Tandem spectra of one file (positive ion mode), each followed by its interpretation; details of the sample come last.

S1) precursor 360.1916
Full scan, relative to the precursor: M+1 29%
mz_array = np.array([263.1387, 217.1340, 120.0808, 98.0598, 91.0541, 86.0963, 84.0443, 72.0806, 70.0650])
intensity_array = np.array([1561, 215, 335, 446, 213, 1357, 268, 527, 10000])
Likely Pro-Pro-Phe, O=C(O)C(Cc1ccccc1)NC(=O)C1CCCN1C(=O)C1CCCN1 or a close isomer (C19H25N3O4, [M+H]+). Class: Polypeptides. Retention 3.4 min. Collision energy 50.
Peak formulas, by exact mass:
  263.1387 = C14H19N2O3+ (C5H7NO lost)
  98.0598 = C5H8NO+
  86.0963 = C5H12N+
  72.0806 = C4H10N+
  70.0650 = C4H8N+
Candidates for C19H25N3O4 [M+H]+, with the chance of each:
  0.73 Pro-Pro-Phe, O=C(O)C(Cc1ccccc1)NC(=O)C1CCCN1C(=O)C1CCCN1
  0.27 something else

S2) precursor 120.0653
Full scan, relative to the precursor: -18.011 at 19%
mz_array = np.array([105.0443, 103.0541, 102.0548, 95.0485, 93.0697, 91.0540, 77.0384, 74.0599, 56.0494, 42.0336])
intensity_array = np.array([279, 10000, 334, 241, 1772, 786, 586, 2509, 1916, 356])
Ion formula C4H10NO3+; adduct and structure open. Retention 3.4 min. Collision energy 50.

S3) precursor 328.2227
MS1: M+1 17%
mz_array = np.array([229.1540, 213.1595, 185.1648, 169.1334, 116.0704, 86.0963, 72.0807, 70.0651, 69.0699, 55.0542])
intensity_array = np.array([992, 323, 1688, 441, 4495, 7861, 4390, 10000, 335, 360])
Tentatively Leu-Val-Pro, CC(C)CC(N)C(=O)NC(C(=O)N1CCCC1C(=O)O)C(C)C or a related isomer (C16H29N3O4, [M+H]+). Retention 3.4 min. Collision energy 50.
Peak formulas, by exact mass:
  229.1540 = C11H21N2O3+ (C5H9NO lost)
  185.1648 = C10H21N2O+ (C6H9NO3 lost)
  169.1334 = C9H17N2O+ (C7H13NO3 lost)
  116.0704 = C5H10NO2+
  86.0963 = C5H12N+
  72.0807 = C4H10N+
  70.0651 = C4H8N+
Candidates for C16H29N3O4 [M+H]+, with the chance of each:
  0.14 Ile-Val-Pro, CCC(C)C(N)C(=O)NC(C(=O)N1CCCC1C(=O)O)C(C)C
  0.06 Leu-Val-Pro, CC(C)CC(N)C(=O)NC(C(=O)N1CCCC1C(=O)O)C(C)C
  0.06 Val-Ile-Pro, CCC(C)C(NC(=O)C(N)C(C)C)C(=O)N1CCCC1C(=O)O
  0.74 something else

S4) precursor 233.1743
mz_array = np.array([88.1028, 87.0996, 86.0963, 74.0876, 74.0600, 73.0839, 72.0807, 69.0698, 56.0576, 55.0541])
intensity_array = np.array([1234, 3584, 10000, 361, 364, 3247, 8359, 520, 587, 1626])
Small ions: 86.0963 C5H12N+, 72.0807 C4H10N+, 69.0698 C5H9+, 55.0541 C4H7+. The spectrum may be mixed. Retention 3.4 min. Collision energy 50.

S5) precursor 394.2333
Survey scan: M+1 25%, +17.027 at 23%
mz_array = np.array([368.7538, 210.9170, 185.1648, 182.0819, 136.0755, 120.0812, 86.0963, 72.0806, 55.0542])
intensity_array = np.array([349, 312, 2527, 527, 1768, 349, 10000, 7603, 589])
Tentatively Leu-Val-Tyr, CC(C)CC(N)C(=O)NC(C(=O)NC(Cc1ccc(O)cc1)C(=O)O)C(C)C or a related isomer (C20H31N3O5, [M+H]+). Class: Polypeptides. Retention 3.4 min. Collision energy 50.
Peak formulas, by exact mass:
  185.1648 = C10H21N2O+
  182.0819 = C9H12NO3+
  136.0755 = C8H10NO+
  86.0963 = C5H12N+
  72.0806 = C4H10N+
  55.0542 = C4H7+
Candidates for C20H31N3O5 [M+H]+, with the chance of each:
  0.41 Leu-Val-Tyr, CC(C)CC(N)C(=O)NC(C(=O)NC(Cc1ccc(O)cc1)C(=O)O)C(C)C
  0.12 Ile-Val-Tyr, CCC(C)C(N)C(=O)NC(C(=O)NC(Cc1ccc(O)cc1)C(=O)O)C(C)C
  0.47 something else

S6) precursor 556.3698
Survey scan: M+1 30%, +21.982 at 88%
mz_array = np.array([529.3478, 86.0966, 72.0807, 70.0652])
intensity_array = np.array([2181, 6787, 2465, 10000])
Tentative composition C27H50N5O7+. Retention 3.4 min. Collision energy 50.
Peak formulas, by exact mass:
  529.3478 = C25H47N5O7+•
  86.0966 = C5H12N+
  72.0807 = C4H10N+
  70.0652 = C4H8N+

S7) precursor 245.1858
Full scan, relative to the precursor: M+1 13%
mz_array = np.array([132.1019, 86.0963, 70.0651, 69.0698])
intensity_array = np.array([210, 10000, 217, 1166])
Tentatively H-Leu-Ile-OH, CCC(C)C(NC(=O)C(N)CC(C)C)C(=O)O or a related isomer (C12H24N2O3, [M+H]+). Retention 3.4 min. Collision energy 50.
Peak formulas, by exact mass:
  86.0963 = C5H12N+ (C7H13NO3 lost)
  69.0698 = C5H9+ (C7H16N2O3 lost)

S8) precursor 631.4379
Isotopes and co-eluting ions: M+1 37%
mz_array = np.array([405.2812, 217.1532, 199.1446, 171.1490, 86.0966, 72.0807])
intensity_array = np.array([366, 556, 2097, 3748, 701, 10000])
Tentative composition C30H59N6O8+. Retention 3.4 min. Collision energy 50.
Peak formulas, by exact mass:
  199.1446 = C10H19N2O2+
  171.1490 = C9H19N2O+
  86.0966 = C5H12N+
  72.0807 = C4H10N+
Candidates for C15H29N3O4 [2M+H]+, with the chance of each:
  0.30 CC(C)C(N)C(=O)NC(C(=O)NC(C(=O)O)C(C)C)C(C)C
  0.70 something else

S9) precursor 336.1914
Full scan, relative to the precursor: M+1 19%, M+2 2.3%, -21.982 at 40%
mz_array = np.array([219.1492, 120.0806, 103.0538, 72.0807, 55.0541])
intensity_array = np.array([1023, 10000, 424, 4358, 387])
Ion C17H26N3O4+, likely [M+H]+ of C17H25N3O4; structure open. Retention 3.4 min. Collision energy 50.
Peak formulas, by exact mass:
  219.1492 = C13H19N2O+ (C4H7NO3 lost)
  120.0806 = C8H10N+
  103.0538 = C8H7+
  72.0807 = C4H10N+
Candidates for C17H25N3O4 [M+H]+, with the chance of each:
  0.30 Phe-Val-Ala, CC(NC(=O)C(NC(=O)C(N)Cc1ccccc1)C(C)C)C(=O)O
  0.09 Val-Phe-Ala, CC(NC(=O)C(Cc1ccccc1)NC(=O)C(N)C(C)C)C(=O)O
  0.04 Val-Ala-Phe, CC(NC(=O)C(N)C(C)C)C(=O)NC(Cc1ccccc1)C(=O)O
  0.57 something else

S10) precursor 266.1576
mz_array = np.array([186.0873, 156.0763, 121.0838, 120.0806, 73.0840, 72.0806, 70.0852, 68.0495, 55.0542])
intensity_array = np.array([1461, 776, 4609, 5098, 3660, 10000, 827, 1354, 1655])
Likely Valylphenylalanine, CC(C)C(N)C(=O)NC(Cc1ccccc1)C(=O)O or a close isomer (C14H20N2O3, [M+H]+). What was isolated is the M+1 isotope of that ion. Retention 3.4 min. Collision energy 50.

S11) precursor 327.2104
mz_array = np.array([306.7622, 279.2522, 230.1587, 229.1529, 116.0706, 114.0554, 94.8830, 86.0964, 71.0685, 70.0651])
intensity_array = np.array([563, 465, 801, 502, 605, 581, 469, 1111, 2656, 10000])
Ion C16H28N3O4+, likely [M+H]+ of C16H27N3O4; structure open. What was isolated is the M+1 isotope of that ion. Retention 3.4 min. Collision energy 50.

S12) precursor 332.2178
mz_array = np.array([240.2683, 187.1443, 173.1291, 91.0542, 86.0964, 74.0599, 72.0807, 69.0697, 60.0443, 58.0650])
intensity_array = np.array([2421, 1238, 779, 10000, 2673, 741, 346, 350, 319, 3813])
Ion C15H30N3O5+, likely [M+H]+ of C15H29N3O5; structure open. A better scan would help confirm this. The spectrum may be mixed. Retention 3.4 min. Collision energy 50.
Peak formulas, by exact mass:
  187.1443 = C9H19N2O2+ (C6H11NO3 lost)
  173.1291 = C8H17N2O2+ (C7H13NO3 lost)
  91.0542 = C7H7+
  86.0964 = C5H12N+
  74.0599 = C3H8NO+
  58.0650 = C3H8N+
Candidates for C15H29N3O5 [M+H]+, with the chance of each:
  0.45 Ile-Thr-Val, CCC(C)C(N)C(=O)NC(C(=O)NC(C(=O)O)C(C)C)C(C)O
  0.07 Leu-Thr-Val, CC(C)CC(N)C(=O)NC(C(=O)NC(C(=O)O)C(C)C)C(C)O
  0.48 something else

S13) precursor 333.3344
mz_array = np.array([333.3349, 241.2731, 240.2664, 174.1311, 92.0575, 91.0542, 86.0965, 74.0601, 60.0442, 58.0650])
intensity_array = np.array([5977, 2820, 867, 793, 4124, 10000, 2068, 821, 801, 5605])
Likely Benzyl-dimethyl-tetradecylammonium, CCCCCCCCCCCCCC[N+](C)(C)Cc1ccccc1 or a close isomer (C23H42N, [M]+). What was isolated is the M+1 isotope of that ion. Retention 3.4 min. Collision energy 50.

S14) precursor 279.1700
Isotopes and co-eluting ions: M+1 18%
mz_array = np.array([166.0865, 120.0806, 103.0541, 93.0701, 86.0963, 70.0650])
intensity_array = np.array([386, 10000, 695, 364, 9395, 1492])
Tentatively H-Leu-Phe-OH, CC(C)CC(N)C(=O)NC(Cc1ccccc1)C(=O)O or a related isomer (C15H22N2O3, [M+H]+). Retention 3.4 min. Collision energy 50.
Peak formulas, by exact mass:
  120.0806 = C8H10N+ (C7H13NO3 lost)
  103.0541 = C8H7+ (C7H16N2O3 lost)
  86.0963 = C5H12N+ (C10H11NO3 lost)
  70.0650 = C4H8N+
Candidates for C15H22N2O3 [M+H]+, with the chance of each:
  0.52 H-Leu-Phe-OH, CC(C)CC(N)C(=O)NC(Cc1ccccc1)C(=O)O
  0.06 H-Ile-Phe, CCC(C)C(N)C(=O)NC(Cc1ccccc1)C(=O)O
  0.42 something else

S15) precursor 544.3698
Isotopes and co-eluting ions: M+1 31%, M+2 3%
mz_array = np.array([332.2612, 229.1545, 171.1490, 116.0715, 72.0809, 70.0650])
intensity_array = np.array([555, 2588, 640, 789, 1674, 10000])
Small ions: 171.1490 C9H19N2O+, 72.0809 C4H10N+, 70.0650 C4H8N+. Formula candidates: C26H50N5O7+ 0.19. Retention 3.4 min. Collision energy 50.

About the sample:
Source: Escherichia coli
Acquired on: Thermo Orbitrap Exploris 240
Sample metadata: strain: clinical isolate; material: culture supernatant; time: 2 h; dose: 4x MIC; timepoint: 2h; sample source: E coli bacteria medium supernatant
Dataset: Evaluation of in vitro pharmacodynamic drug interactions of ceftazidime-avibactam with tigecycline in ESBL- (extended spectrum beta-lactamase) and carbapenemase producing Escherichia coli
